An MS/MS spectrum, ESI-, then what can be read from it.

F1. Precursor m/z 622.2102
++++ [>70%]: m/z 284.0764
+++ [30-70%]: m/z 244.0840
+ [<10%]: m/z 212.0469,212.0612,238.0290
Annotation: Ranked ion formulas (unconfirmed): C22H41NO17P-, score 0.30; C29H36NO14-, score 0.12. RT 2.6 min. CE 30.

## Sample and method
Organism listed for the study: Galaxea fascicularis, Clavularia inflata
MS platform: ABI Sciex 6600 TripleTOF
Treatment: control (27 °C)
Time: 72 h
Material: whole coral holobiont
Method: HILIC, negative mode
Sample: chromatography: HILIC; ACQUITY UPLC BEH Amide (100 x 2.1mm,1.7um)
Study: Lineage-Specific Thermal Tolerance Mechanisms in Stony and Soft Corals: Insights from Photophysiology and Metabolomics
